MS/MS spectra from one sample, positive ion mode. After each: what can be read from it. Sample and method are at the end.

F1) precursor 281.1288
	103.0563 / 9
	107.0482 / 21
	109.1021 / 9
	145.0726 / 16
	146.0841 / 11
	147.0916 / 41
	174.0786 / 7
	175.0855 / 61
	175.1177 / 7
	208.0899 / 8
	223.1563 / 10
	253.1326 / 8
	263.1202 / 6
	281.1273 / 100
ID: Losses from the precursor: CO to 253.1326. Ranked ion formulas (unconfirmed): C17H17N2O2+ (47% of fragment height). The first would be C17H16N2O2 as [M+H]+. Under C17H17N2O2+: peaks explained: 253.1326 C16H17N2O+, 175.0855 C10H11N2O+, 147.0916 C9H11N2+, 107.0482 C7H7O+. Retention time: 3.0 min.

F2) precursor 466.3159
	158.0791 / 12
	159.1169 / 11 (C12H15+)
	209.1300 / 14
	213.1647 / 16 (C16H21+)
	246.0792 / 12
	319.2377 / 13
	337.2510 / 26 (C24H33O+)
	365.1249 / 11
	383.1417 / 14
	412.2847 / 100 (C26H38NO3+)
	413.2876 / 38
	430.2956 / 72 (C26H40NO4+)
	431.2990 / 13
	448.3002 / 15
ID: Likely glycocholic acid, CC(CCC(=O)NCC(=O)O)C1CCC2C3C(O)CC4CC(O)CCC4(C)C3CC(O)C12C (C26H43NO6, [M+H]+). Retention time: 3.0 min.
Ranked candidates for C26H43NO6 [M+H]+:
  0.86 glycocholic acid, CC(CCC(=O)NCC(=O)O)C1CCC2C3C(O)CC4CC(O)CCC4(C)C3CC(O)C12C
  0.14 not listed

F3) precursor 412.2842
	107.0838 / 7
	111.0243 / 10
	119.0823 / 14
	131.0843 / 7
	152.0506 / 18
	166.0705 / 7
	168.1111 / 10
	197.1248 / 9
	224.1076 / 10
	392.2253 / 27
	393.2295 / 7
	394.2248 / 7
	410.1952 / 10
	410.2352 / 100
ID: Best ion formula, uncertain: C26H38NO3+. A better scan would help confirm this. Much of the strong signal is not assigned to this ion. Retention time: 3.0 min.

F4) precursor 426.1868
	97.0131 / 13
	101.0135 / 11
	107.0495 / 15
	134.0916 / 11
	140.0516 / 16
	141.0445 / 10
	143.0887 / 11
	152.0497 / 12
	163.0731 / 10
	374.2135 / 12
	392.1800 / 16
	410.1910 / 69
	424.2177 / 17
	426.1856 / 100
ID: Low-mass fragments fit 141.0445 C9H5N2+, 107.0495 C7H7O+. Retention time: 3.1 min.

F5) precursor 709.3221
	209.1342 / 9 (C11H22NaS+)
	234.1478 / 7
	240.1494 / 6
	345.1749 / 8
	349.2053 / 16
	371.1925 / 5
	423.2289 / 7
	476.2506 / 6 (C26H35N3NaO4+)
	645.3259 / 100
	646.3224 / 47 (C35H47N2NaO8+•)
	646.4300 / 7
	647.3345 / 10
	649.3505 / 10
	709.3221 / 37 (C35H50N4NaO8S+ precursor)
ID: Best ion formula, uncertain: C35H50N4NaO8S+. This ion alone may not settle the call. Retention time: 3.2 min.

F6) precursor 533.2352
	97.0310 / 8
	119.0720 / 4
	129.0540 / 6 (C6H9O3+)
	134.0959 / 66
	144.1017 / 12
	172.0950 / 6
	177.0878 / 5 (C9H14NaO2+)
	188.0517 / 4
	253.1197 / 3
	300.9730 / 5
	333.1805 / 100 (C21H26NaO2+)
	337.1086 / 3
	366.1648 / 14
	533.2356 / 26 (C26H38NaO10+ precursor)
ID: Best ion formula, uncertain: C26H38NaO10+. A better scan would help confirm this. Retention time: 3.6 min.

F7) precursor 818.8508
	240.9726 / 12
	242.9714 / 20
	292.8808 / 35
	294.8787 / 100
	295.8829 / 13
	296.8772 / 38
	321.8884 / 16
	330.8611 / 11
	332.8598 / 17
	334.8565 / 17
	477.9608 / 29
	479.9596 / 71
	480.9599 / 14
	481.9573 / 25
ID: No confident match or formula. Retention time: 3.6 min.

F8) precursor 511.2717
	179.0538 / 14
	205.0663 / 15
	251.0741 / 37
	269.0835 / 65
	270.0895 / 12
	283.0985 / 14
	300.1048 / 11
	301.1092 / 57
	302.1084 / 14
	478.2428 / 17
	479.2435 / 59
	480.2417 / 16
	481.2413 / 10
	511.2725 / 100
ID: Losses from the precursor: CH4O to 479.2435. Retention time: 3.9 min.

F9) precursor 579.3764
	132.0810 / 6 (C9H10N+)
	164.1068 / 100 (C10H14NO+)
	165.1104 / 13
	274.1438 / 41 (C16H20NO3+)
	275.1462 / 6
	292.1553 / 12 (C16H22NO4+)
	293.1541 / 8 (C20H21O2+)
	404.2409 / 17
	405.2454 / 6
	432.2372 / 88 (C24H34NO6+)
	433.2419 / 14
	434.2417 / 8
	545.3235 / 81
	546.3279 / 21
ID: Best ion formula, uncertain: C30H51N4O7+. Retention time: 5.1 min.

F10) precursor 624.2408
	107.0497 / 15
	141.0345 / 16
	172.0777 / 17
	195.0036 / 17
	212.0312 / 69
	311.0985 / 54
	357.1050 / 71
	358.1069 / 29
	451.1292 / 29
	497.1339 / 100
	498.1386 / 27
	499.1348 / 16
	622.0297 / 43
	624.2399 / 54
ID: Low-mass fragments fit 107.0497 C7H7O+. Retention time: 6.4 min.

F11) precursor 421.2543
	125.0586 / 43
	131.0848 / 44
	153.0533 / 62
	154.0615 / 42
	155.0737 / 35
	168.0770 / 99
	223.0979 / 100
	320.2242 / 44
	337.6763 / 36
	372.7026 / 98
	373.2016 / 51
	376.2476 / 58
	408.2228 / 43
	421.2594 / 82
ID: Low-mass fragments fit 131.0848 C10H11+. Retention time: 7.1 min.

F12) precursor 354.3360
	97.1046 / 11
	125.1348 / 13
	135.1162 / 17 (C10H15+)
	143.1122 / 11
	181.1586 / 13 (C12H21O+)
	241.2149 / 13 (C15H29O2+)
	301.2910 / 13
	309.3148 / 15 (C21H41O+)
	310.3234 / 12
	325.1636 / 12
	335.2897 / 16
	336.2998 / 12
	337.3107 / 37 (C22H41O2+)
	354.3363 / 100 (C22H44NO2+ precursor)
ID: Best ion formula, uncertain: C22H44NO2+. Retention time: 8.0 min.

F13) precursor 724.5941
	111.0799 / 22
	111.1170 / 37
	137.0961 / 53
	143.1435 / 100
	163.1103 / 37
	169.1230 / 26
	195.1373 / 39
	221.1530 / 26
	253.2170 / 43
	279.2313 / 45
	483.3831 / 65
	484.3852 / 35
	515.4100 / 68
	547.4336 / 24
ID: Low-mass fragments fit 169.1230 C10H17O2+, 143.1435 C9H19O+, 111.1170 C8H15+. Retention time: 8.9 min.

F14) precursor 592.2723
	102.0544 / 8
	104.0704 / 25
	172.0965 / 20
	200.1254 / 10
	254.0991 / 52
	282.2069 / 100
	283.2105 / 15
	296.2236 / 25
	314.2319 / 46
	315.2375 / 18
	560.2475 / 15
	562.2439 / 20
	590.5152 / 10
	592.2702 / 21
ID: Losses from the precursor: CH4O to 560.2475. Low-mass fragments fit 104.0704 C4H10NO2+, 102.0544 C4H8NO2+. Retention time: 10.1 min.

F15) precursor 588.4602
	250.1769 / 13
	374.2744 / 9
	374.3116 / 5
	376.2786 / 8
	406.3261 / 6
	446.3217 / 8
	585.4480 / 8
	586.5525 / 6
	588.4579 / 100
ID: Best ion formula, uncertain: C34H63NNaO5+. This ion alone may not settle the call. Retention time: 10.5 min.

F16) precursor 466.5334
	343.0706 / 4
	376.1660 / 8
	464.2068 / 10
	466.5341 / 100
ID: Best ion formula, uncertain: C32H68N+. A better scan would help confirm this. Retention time: 11.3 min.

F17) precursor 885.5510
	487.2456 / 5
	547.2331 / 9 (C33H31N4O4+)
	547.2751 / 12 (C36H37NO4+•)
	548.2766 / 8
	575.2639 / 22 (C35H35N4O4+)
	576.2818 / 5 (C36H38N3O4+)
	594.2705 / 6 (C36H38N2O6+•)
	607.2542 / 8 (C35H35N4O6+)
	608.2616 / 5 (C35H36N4O6+•)
	609.2724 / 6 (C35H37N4O6+)
	825.5307 / 18 (C53H69N4O4+)
	826.5323 / 9
	827.5430 / 12 (C53H71N4O4+)
	885.5490 / 100 (C55H73N4O6+ precursor)
ID: Best ion formula, uncertain: C55H73N4O6+. Retention time: 11.7 min.
Ranked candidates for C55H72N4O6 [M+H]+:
  0.15 CC=C1c2cc3[nH]c4c(c3C)C(=O)C(C(=O)OC)=c4c3nc(cc4[nH]c(cc(n2)C1C)c(=C(C)O)c4C)C(C)C3CCC(=O)OCC=C(C)CCCC(C)CCCC(C)CCC=C(C)C
  0.05 Pheophytin-b, C=Cc1c(C)c2cc3nc(c4c5[nH]c(cc6nc(cc1[nH]2)C(C=O)=C6CC)c(C)c5C(=O)C4C(=O)OC)C(CCC(=O)OCC=C(C)CCCC(C)CCCC(C)CCCC(C)C)C3C
  0.04 CCC1=C(C)c2cc3[nH]c(cc4nc(c5c6[nH]c(cc1n2)c(C)c6C(O)=C5C(=O)OC)C(CCC(=O)OCC=C(C)CCCC(C)CCCC(C)CCCC(C)C)=C4C)c(C)c3C(C)=O
  0.03 C=CC1=C(CO)c2cc3[nH]c(cc4nc(c5c6[nH]c(cc1n2)c(C)c6C(O)=C5C(=O)OC)C(CCC(=O)OCC=C(C)CCCC(C)CCCC(C)CCCC(C)C)C4C)c(C)c3C=C
  0.73 not listed

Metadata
Organism or sample type: Cyanobacteria
MS platform: maXis
Title: Cyanobacteria Plate 32 33 34
MassIVE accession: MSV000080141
